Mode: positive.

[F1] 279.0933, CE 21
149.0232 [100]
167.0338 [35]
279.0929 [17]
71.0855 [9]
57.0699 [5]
Tentative composition C18H16OP+. This spectrum alone may not be enough to confirm it. Some main peaks are unassigned, so the spectrum may be mixed. The spectrum may be mixed. Retention 587 s.

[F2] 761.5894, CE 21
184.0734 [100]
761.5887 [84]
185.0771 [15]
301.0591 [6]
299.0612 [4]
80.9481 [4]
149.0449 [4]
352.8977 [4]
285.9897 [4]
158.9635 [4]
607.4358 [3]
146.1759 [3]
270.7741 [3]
Lipid PC 34:1 (C42H82NO8P, [M+H]+); chains and positions are not fixed. What was isolated is the M+1 isotope of that ion. Confidence 0.90. Retention 587 s.

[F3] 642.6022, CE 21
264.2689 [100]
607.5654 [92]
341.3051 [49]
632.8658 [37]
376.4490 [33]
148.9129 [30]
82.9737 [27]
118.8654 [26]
Neutral losses: H2O + NH3 to 607.5654. Tentative composition C39H80NO5+. Class: Glycerolipids. Confidence 0.83. Retention 588 s.

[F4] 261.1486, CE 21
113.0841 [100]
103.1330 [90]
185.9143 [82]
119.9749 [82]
Tentative composition C16H21O3+. This scan alone may not settle the call. Retention 592 s.

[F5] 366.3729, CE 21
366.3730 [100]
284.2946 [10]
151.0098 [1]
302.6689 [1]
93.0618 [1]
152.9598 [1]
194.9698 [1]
Tentative composition C24H48NO+. Confidence 0.74. Retention 592 s.

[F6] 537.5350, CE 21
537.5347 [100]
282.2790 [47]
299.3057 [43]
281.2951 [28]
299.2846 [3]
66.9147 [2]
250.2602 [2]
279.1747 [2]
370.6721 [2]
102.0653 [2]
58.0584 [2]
Peaks explained: 299.3057 C18H39N2O+, 282.2790 C18H36NO+. [M+H]+ of C34H68N2O2; probably N-[2-(hexadecanoylamino)ethyl]hexadecanamide, CCCCCCCCCCCCCCCC(=O)NCCNC(=O)CCCCCCCCCCCCCCC or a near isomer. Class: Fatty Acyls. Confidence 0.71. Retention 592 s.
Candidates for C34H68N2O2 [M+H]+, with the chance of each: N-[2-(hexadecanoylamino)ethyl]hexadecanamide, CCCCCCCCCCCCCCCC(=O)NCCNC(=O)CCCCCCCCCCCCCCC (71%); 2-hexyl-N-[2-(2-hexyldecanoylamino)ethyl]decanamide, CCCCCCCCC(CCCCCC)C(=O)NCCNC(=O)C(CCCCCC)CCCCCCCC (4%); not listed (25%)

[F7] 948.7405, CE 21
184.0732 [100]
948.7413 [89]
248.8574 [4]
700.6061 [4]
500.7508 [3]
Ion C56H103NO8P+, likely [M+H]+ of C56H102NO8P; structure open. Confidence 0.81. Retention 594 s.

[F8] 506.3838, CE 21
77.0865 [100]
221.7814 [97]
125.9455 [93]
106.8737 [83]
Tentative composition C30H52NO5+. Some main peaks are unassigned, so the spectrum may be mixed. Retention 586 s.

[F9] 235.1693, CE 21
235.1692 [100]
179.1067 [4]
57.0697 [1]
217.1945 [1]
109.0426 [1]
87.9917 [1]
Neutral losses: C4H8 to 179.1067. Assigned ions: 179.1067 C11H15O2+, 57.0697 C4H9+. Ion C15H23O2+, likely [M+H]+ of C15H22O2; structure open. Confidence 0.78. Retention 589 s.
Candidates for C15H22O2 [M+H]+, with the chance of each: 3,5-Ditert-butyl-4-hydroxybenzaldehyde, CC(C)(C)c1cc(C=O)cc(C(C)(C)C)c1O (36%); not listed (64%)

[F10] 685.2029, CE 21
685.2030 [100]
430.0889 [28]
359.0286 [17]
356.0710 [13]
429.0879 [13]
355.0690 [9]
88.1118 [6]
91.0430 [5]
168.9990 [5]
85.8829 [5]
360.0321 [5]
Reads as siloxane background ion. Confidence 0.95. The spectrum may be mixed. Retention 589 s.

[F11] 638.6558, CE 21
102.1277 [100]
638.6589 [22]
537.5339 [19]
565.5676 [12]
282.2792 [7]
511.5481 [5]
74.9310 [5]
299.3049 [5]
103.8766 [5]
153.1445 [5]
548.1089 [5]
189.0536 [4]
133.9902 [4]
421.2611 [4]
Tentative formulas, best first: C40H84N3O2+ 0.49. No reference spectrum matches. Retention 590 s.

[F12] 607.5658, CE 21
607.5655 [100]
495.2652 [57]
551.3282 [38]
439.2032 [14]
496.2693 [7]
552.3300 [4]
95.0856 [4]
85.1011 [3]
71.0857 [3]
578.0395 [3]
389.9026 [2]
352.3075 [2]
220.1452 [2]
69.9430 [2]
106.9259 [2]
No confident formula. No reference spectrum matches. Retention 594 s.

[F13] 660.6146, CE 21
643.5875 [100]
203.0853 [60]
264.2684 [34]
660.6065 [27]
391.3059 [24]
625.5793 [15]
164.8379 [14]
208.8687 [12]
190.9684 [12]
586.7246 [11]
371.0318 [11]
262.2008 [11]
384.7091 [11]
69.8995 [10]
Reads as inorganic or metal-containing ion. This scan alone may not settle the call. Confidence 0.78. Retention 591 s.

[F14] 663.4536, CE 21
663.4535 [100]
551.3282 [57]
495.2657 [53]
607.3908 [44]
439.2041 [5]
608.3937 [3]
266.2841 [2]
Neutral losses: C4H8 to 607.3908. Assigned ions: 551.3282 C34H48O4P+, 495.2657 C30H40O4P+. [M+H]+ of C42H63O4P, probably Tris(2,4-di-tert-butylphenyl)phosphate, CC(C)(C)c1ccc(OP(=O)(Oc2ccc(C(C)(C)C)cc2C(C)(C)C)Oc2ccc(C(C)(C)C)cc2C(C)(C)C)c(C(C)(C)C)c1. Class: Organic phosphoric acids and derivatives. Confidence 0.81. Retention 592 s.
Candidates for C42H63O4P [M+H]+, with the chance of each: Tris(2,4-di-tert-butylphenyl)phosphate, CC(C)(C)c1ccc(OP(=O)(Oc2ccc(C(C)(C)C)cc2C(C)(C)C)Oc2ccc(C(C)(C)C)cc2C(C)(C)C)c(C(C)(C)C)c1 (81%); not listed (19%)

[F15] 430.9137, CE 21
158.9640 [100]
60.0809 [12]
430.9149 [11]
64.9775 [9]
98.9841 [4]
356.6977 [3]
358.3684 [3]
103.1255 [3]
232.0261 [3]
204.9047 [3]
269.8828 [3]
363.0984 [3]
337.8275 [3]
Reads as inorganic or metal-containing ion. This scan alone may not settle the call. Confidence 0.78. The spectrum may be mixed. Retention 586 s.

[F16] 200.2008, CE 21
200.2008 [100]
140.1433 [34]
Ion C12H26NO+, likely [M+H]+ of C12H25NO; structure open. Confidence 0.76. Retention 591 s.

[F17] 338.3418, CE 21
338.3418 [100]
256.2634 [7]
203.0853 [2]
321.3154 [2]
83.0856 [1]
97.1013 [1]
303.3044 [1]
Neutral losses: NH3 to 321.3154. Peaks explained: 321.3154 C22H41O+, 256.2634 C16H34NO+. Ion C22H44NO+, likely [M+H]+ of C22H43NO; structure open. Confidence 0.74. Retention 591 s.
Candidates for C22H43NO [M+H]+, with the chance of each: N-cyclohexylhexadecanamide, CCCCCCCCCCCCCCCC(=O)NC1CCCCC1 (11%); not listed (89%)

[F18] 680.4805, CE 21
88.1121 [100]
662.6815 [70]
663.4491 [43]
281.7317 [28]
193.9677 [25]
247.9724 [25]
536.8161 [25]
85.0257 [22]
Composition C42H67NO4P+; not identified further. This ion alone may not settle the call. Retention 591 s.

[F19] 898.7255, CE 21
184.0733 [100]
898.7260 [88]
Ion C52H101NO8P+, likely [M+H]+ of C52H100NO8P; structure open. Class: Glycerophospholipids. Confidence 0.72. Retention 589 s.

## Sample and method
Organism or sample type: Homo sapiens; human cytomegalovirus
Acquired on: Thermo Orbitrap Exploris 240
Treatment: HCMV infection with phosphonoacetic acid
Dose: 100 ug/mL
Time: 72 hours post infection
Material: cultured primary fibroblast cells
Method: positive mode, reversed phase C18
Strain: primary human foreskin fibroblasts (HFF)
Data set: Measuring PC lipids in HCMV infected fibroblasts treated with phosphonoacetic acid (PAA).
